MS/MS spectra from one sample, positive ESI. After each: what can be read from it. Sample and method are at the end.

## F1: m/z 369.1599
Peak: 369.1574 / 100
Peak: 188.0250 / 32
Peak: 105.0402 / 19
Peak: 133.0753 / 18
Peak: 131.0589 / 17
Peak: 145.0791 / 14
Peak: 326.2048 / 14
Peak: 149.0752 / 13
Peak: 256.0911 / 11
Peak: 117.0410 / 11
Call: Formula: undetermined. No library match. tR 179 s.

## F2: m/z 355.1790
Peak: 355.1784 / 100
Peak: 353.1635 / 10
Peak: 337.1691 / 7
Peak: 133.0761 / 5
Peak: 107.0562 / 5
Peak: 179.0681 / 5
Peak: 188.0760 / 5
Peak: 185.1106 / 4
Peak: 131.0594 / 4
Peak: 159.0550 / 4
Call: Fragments with one fitting formula: 133.0761 C8H9N2+. Formula: undetermined. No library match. tR 183 s.

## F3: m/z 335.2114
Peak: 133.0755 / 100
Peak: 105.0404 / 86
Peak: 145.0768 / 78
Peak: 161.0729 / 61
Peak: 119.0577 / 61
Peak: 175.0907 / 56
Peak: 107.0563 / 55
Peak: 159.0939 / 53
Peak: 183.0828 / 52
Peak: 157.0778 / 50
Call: Fragments with one fitting formula: 133.0755 C8H9N2+. Formula: undetermined. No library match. tR 201 s.

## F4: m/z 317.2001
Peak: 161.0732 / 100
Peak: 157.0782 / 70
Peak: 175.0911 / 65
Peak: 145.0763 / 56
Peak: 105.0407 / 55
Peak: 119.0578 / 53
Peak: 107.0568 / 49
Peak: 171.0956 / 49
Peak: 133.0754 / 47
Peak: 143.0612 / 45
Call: Fragments with one fitting formula: 133.0754 C8H9N2+. Formula: undetermined. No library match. tR 182 s.

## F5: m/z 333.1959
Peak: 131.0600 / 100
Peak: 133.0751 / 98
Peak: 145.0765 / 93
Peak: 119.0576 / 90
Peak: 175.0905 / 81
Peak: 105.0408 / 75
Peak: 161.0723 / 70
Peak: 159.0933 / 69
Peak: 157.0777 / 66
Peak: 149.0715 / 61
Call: Fragments with one fitting formula: 131.0600 C8H7N2+. Formula: undetermined. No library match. tR 209 s.

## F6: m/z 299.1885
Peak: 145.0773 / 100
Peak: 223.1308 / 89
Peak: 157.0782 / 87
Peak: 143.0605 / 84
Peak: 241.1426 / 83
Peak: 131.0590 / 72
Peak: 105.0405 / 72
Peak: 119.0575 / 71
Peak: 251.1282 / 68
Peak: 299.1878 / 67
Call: Fragments with one fitting formula: 143.0605 C9H7N2+. Formula: undetermined. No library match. tR 201 s.

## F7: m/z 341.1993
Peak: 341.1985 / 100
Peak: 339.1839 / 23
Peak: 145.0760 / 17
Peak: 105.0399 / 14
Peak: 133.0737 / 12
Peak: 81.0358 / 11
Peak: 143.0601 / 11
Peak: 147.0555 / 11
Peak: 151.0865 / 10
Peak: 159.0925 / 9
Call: Fragments with one fitting formula: 151.0865 C8H11N2O+, 143.0601 C9H7N2+. Formula: undetermined. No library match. tR 185 s.

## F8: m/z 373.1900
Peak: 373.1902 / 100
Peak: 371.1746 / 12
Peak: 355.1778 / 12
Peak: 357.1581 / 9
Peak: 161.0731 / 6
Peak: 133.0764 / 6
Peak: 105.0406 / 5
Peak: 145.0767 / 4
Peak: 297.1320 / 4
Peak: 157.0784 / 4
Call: Precursor loses H2O to 355.1778. Fragments with one fitting formula: 133.0764 C8H9N2+. Formula: undetermined. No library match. tR 198 s.

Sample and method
Sample origin: Sarcophyton trocheliophorum
Acquired on: maXis
Study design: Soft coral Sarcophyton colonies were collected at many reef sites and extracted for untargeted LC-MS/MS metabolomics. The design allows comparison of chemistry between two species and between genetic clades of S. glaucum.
Latitude and longitude as deposited: 7.31 N, 134.52 E
Material: soft coral tissue, dried
Extract: dichloromethane-methanol (1:1)
Method: C18 reverse phase, ESI positive, maXis
Data set: Sarcophyton coral samples from Palau
Tags: coral
